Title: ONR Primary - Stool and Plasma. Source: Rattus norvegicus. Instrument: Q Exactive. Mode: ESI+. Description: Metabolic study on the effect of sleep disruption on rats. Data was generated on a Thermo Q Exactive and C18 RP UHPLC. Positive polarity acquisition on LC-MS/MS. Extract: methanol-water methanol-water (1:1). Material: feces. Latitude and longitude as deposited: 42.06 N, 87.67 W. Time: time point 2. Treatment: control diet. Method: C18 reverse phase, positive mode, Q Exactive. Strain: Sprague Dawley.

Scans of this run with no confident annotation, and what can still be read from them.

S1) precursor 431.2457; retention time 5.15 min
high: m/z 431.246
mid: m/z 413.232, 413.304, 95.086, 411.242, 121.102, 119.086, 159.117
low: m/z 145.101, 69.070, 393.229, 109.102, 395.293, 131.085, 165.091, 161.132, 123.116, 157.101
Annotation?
By mass alone: 161.132 C12H17+, 159.117 C12H15+, 157.101 C12H13+, 145.101 C11H13+, 123.116 C9H15+, 121.102 C9H13+, 119.086 C9H11+, 109.102 C8H13+, 95.086 C7H11+, 69.070 C5H9+. Formula: undetermined. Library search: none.

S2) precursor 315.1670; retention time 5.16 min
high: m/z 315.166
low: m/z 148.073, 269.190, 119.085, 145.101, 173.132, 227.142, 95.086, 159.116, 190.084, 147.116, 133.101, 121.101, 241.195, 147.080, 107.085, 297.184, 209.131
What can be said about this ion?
By mass alone: 173.132 C13H17+, 159.116 C12H15+, 145.101 C11H13+, 133.101 C10H13+, 121.101 C9H13+, 119.085 C9H11+, 107.085 C8H11+, 95.086 C7H11+. Formula: undetermined. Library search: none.

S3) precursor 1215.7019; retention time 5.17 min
high: m/z 315.168, 202.084
mid: m/z 327.168, 148.073 [C7H11NNaO+], 619.346
low: m/z 316.171
Best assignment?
Best ion formula, uncertain: C66H96N8NaO12+. Class: Tetrapyrroles and derivatives. (p = 0.88).
Possible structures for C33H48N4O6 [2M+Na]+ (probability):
  Stercobilinogen, CCC1C(=O)NC(Cc2[nH]c(Cc3[nH]c(CC4NC(=O)C(C)C4CC)c(C)c3CCC(=O)O)c(CCC(=O)O)c2C)C1C, p=30%
  none of these, p=70%

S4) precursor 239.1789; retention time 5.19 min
high: m/z 224.156 [C17H20+•], 239.179 [precursor]
mid: m/z 183.117 [C14H15+ (C4H8 lost)], 169.101 [C13H13+ (C5H10 lost)], 157.101 [C12H13+ (C6H10 lost)], 225.159
low: m/z 143.085 [C11H11+ (C7H12 lost)], 197.133 [C15H17+ (C3H6 lost)], 225.132, 95.086 [C7H11+ (C11H12 lost)], 145.101 [C11H13+ (C7H10 lost)], 81.070 [C6H9+ (C12H14 lost)], 117.070, 109.102, 171.117, 209.133, 216.128, 91.055
Best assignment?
Best ion formula, uncertain: C18H23+. (p = 0.78)

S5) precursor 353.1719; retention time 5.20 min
high: m/z 353.172 [precursor]
low: m/z 335.238, 159.117 [C12H15+ (C8H11NaO4 lost)], 157.101 [C12H13+ (C8H13NaO4 lost)], 95.086 [C7H11+], 183.117 [C14H15+ (C6H11NaO4 lost)], 105.070 [C8H9+], 227.143 [C16H19O+ (C4H7NaO3 lost)], 107.086 [C8H11+], 225.164 [C17H21+ (C3H5NaO4 lost)], 81.070 [C6H9+], 109.102 [C8H13+], 317.222, 197.132 [C15H17+ (C5H9NaO4 lost)], 145.101 [C11H13+], 125.097 [C8H13O+], 69.071 [C5H9+], 173.132 [C13H17+ (C7H9NaO4 lost)]
Annotation?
Likely formula C20H26O4 ([M+Na]+, ion C20H26NaO4+). (p = 0.85)

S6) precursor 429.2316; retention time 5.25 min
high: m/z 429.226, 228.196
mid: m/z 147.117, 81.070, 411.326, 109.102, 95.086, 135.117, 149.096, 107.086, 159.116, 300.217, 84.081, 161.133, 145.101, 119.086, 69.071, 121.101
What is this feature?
By mass alone: 161.133 C12H17+, 149.096 C10H13O+, 147.117 C11H15+, 145.101 C11H13+, 135.117 C10H15+, 121.101 C9H13+, 119.086 C9H11+, 109.102 C8H13+, 107.086 C8H11+, 95.086 C7H11+, 84.081 C5H10N+, 81.070 C6H9+, 69.071 C5H9+. Commonly read as 84.081 (lysine or pipecolate immonium), though other structures fit. Formula: undetermined. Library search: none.

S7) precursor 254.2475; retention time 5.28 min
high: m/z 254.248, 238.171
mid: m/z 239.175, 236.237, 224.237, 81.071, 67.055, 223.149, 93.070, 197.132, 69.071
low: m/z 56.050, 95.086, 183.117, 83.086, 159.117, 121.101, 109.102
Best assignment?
Composition C16H32NO+; not identified further.

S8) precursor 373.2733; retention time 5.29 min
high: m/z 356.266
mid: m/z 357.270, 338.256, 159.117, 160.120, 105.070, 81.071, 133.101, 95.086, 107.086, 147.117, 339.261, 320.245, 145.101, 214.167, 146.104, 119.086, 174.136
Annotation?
Best ion formula, uncertain: C24H37O3+. Some main peaks are unassigned, so the spectrum may be mixed.

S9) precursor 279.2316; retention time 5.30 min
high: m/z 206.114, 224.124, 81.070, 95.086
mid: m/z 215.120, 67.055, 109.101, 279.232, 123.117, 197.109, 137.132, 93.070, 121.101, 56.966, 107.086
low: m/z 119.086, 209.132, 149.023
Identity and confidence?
Composition C18H31O2+; not identified further.

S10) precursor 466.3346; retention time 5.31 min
high: m/z 75.027 [C3H7S+]
mid: m/z 92.053 [C3H10NS+], 430.314 [C27H44NOS+ (2 H2O lost)]
low: m/z 418.330, 339.269 [C24H35O+ (C3H13NO2S lost)], 448.323 [C27H46NO2S+ (H2O lost)], 81.071 [C6H9+], 466.335 [precursor], 321.257 [C24H33+ (C3H15NO3S lost)], 159.117, 175.148, 201.164, 215.179, 174.094, 95.086, 161.133, 147.117, 85.065
Best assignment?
Tentatively CSCCNC(=O)CCC(C)C1CCC2C3CCC4CC(O)CCC4(C)C3CC(O)C12C or a related isomer (C27H47NO3S, [M+H]+). Class: Steroids and steroid derivatives. (p = 0.52).
Possible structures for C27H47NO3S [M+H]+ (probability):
  CSCCNC(=O)CCC(C)C1CCC2C3CCC4CC(O)CCC4(C)C3CC(O)C12C, p=31%
  CSCCNC(=O)CCC(C)C1CCC2C3C(O)CC4CC(O)CCC4(C)C3CCC12C, p=19%
  none of these, p=50%

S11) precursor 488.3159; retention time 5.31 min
high: m/z 488.315 [precursor]
mid: m/z 86.097 [C5H12N+]
low: m/z 132.102 [C6H14NO2+], 121.101 [C9H13+], 447.241, 119.086 [C9H11+], 109.101 [C8H13+], 81.070 [C6H9+], 95.086 [C7H11+], 107.085 [C8H11+], 398.934, 76.990, 414.265
Best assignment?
Tentatively CSCCNC(=O)CCC(C)C1CCC2C3CCC4CC(O)CCC4(C)C3CC(O)C12C or a related isomer (C27H47NO3S, [M+Na]+). Class: Steroids and steroid derivatives. This ion alone may not settle the call. (p = 0.52)

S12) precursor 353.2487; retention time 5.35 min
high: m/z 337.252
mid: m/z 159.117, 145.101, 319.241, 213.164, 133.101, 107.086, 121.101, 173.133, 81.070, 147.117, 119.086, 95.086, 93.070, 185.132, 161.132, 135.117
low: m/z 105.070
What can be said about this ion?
By mass alone: 173.133 C13H17+, 161.132 C12H17+, 159.117 C12H15+, 147.117 C11H15+, 145.101 C11H13+, 135.117 C10H15+, 133.101 C10H13+, 121.101 C9H13+, 119.086 C9H11+, 107.086 C8H11+, 105.070 C8H9+, 95.086 C7H11+, 93.070 C7H9+, 81.070 C6H9+. Formula: undetermined. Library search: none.

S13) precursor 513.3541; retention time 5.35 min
high: m/z 513.357 [precursor]
mid: m/z 361.236 [C20H34NaO4+ (C10H16O lost)]
low: m/z 431.247, 345.240 [C20H34NaO3+ (C10H16O2 lost)], 329.246 [C20H34NaO2+ (C10H16O3 lost)], 467.266, 449.259, 191.105 [C10H16NaO2+], 289.180 [C18H25O3+], 429.301 [C27H41O4+ (C3H9NaO lost)], 261.183 [C15H26NaO2+], 413.237, 207.099 [C10H16NaO3+], 87.003, 130.143, 54.073
What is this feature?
Best ion formula, uncertain: C30H50NaO5+. (p = 0.73)

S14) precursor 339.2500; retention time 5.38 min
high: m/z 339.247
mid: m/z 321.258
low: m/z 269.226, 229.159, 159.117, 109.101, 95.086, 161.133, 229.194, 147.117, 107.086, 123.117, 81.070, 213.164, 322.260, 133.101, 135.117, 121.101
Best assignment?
By mass alone: 135.117 C10H15+, 133.101 C10H13+, 123.117 C9H15+, 121.101 C9H13+, 109.101 C8H13+, 107.086 C8H11+, 95.086 C7H11+, 81.070 C6H9+. Formula: undetermined. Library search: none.

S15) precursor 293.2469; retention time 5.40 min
high: m/z 81.070 [C6H9+], 95.086 [C7H11+ (C12H22O2 lost)], 67.055 [C5H7+], 109.101 [C8H13+ (C11H20O2 lost)]
mid: m/z 168.102, 123.117 [C9H15+ (C10H18O2 lost)], 121.101 [C9H13+ (C10H20O2 lost)], 293.248 [precursor], 69.070 [C5H9+], 173.132, 93.070 [C7H9+], 151.112 [C10H15O+ (C9H18O lost)], 243.211 [C18H27+ (CH6O2 lost)], 79.055 [C6H7+], 107.086 [C8H11+ (C11H22O2 lost)], 131.085 [C10H11+ (C9H22O2 lost)], 135.117 [C10H15+ (C9H18O2 lost)], 137.133 [C10H17+ (C9H16O2 lost)]
Identity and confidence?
Tentatively the lipid FA 18:3 methyl ester (C19H32O2, [M+H]+). (p = 0.58)

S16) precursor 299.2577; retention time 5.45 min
high: m/z 253.195, 83.086 [C6H11+], 69.071 [C5H9+], 97.102 [C7H13+], 159.117 [C12H15+ (C6H20O3 lost)], 95.086 [C7H11+], 111.117 [C8H15+ (C10H20O3 lost)], 81.070 [C6H9+], 245.226 [C18H29+ (3 H2O lost)], 133.101 [C10H13+ (C8H22O3 lost)]
mid: m/z 263.236 [C18H31O+ (2 H2O lost)], 57.071 [C4H9+], 109.101 [C8H13+ (C10H22O3 lost)], 147.117 [C11H15+ (C7H20O3 lost)], 55.055 [C4H7+], 161.132 [C12H17+ (C6H18O3 lost)], 211.148, 107.086 [C8H11+ (C10H24O3 lost)]
Identity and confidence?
Composition C18H35O3+; not identified further. (p = 1.00)

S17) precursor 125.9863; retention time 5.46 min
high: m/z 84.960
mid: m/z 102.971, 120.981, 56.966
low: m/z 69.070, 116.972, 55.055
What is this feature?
Reads as calcium adduct ion (CaC3H4NO2+). (p = 0.65)

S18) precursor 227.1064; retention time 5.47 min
high: m/z 227.106 [precursor]
mid: m/z 117.070 [C9H9+ (C6H6O2 lost)], 149.060 [C9H9O2+ (C6H6 lost)], 91.055 [C7H7+ (C8H8O2 lost)], 121.065 [C8H9O+ (C7H6O lost)], 167.086 [C13H11+ (C2H4O2 lost)]
low: m/z 143.085 [C11H11+ (C4H4O2 lost)], 129.070 [C10H9+ (C5H6O2 lost)], 212.083 [C14H12O2+•], 123.044 [C7H7O2+ (C8H8 lost)], 135.044 [C8H7O2+ (C7H8 lost)], 194.072 [C14H10O+•], 131.086 [C10H11+ (C5H4O2 lost)], 195.081 [C14H11O+ (CH4O lost)], 97.029 [C5H5O2+ (C10H10 lost)], 103.055 [C8H7+ (C7H8O2 lost)], 107.050 [C7H7O+ (C8H8O lost)], 166.077 [C13H10+•]
Which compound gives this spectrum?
Tentatively Pinosylvin methyl ether, COc1cc(O)cc(C=Cc2ccccc2)c1 (C15H14O2, [M+H]+). Class: Stilbenes. (p = 0.65).
Possible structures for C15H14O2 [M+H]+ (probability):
  Pinosylvin methyl ether, COc1cc(O)cc(C=Cc2ccccc2)c1, p=65%
  C=C1C(OC)=CC(=O)C1C=Cc1ccccc1, p=4%
  5-methoxy-2-[(E)-2-phenylethenyl]phenol, COc1ccc(C=Cc2ccccc2)c(O)c1, p=3%
  none of these, p=28%

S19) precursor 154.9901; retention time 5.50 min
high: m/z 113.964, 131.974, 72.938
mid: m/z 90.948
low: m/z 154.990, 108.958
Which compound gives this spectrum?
Likely inorganic or metal-containing ion. (p = 0.80)

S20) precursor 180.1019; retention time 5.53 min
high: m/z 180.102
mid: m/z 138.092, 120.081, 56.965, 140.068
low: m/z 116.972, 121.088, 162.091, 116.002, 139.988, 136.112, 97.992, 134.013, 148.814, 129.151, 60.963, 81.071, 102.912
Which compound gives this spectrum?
Composition C10H14NO2+; not identified further.

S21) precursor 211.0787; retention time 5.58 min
high: m/z 163.075 [C10H11O2+ (CH4S lost)]
mid: m/z 135.081 [C9H11O+ (C2H4OS lost)], 211.078 [precursor], 196.056 [C10H12O2S+•], 164.083 [C10H12O2+•]
low: m/z 117.070 [C9H9+ (C2H6O2S lost)], 169.032 [C8H9O2S+ (C3H6 lost)], 107.086 [C8H11+ (C3H4O2S lost)], 107.049 [C7H7O+ (C4H8OS lost)], 177.091 [C11H13O2+ (H2S lost)], 155.086, 193.068 [C11H13OS+ (H2O lost)], 145.064 [C10H9O+ (CH6OS lost)], 181.032 [C9H9O2S+ (C2H6 lost)], 169.069 [C9H13OS+ (C2H2O lost)], 121.065, 119.086, 155.016
Identity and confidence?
Likely formula C11H14O2S ([M+H]+, ion C11H15O2S+). (p = 0.80)

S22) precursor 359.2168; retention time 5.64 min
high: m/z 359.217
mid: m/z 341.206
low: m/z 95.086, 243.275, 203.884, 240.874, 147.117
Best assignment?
Best ion formula, uncertain: C17H31N2O6+. This scan alone may not settle the call.

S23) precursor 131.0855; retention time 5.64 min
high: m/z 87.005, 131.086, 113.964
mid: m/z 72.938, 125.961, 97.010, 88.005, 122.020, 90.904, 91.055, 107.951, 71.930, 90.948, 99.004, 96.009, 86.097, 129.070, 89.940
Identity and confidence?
By mass alone: 129.070 C10H9+, 91.055 C7H7+. Commonly read as 91.055 (benzyl or tropylium), though other structures fit. Formula: undetermined. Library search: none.

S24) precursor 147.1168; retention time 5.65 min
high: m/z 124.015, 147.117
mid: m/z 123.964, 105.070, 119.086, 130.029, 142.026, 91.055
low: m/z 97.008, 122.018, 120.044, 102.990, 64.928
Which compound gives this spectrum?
Composition C11H15+; not identified further. This scan alone may not settle the call. Some main peaks are unassigned, so the spectrum may be mixed.

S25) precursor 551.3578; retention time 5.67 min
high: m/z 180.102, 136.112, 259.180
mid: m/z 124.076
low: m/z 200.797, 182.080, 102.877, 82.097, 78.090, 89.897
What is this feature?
By mass alone: 136.112 C9H14N+, 124.076 C7H10NO+. Formula: undetermined. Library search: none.
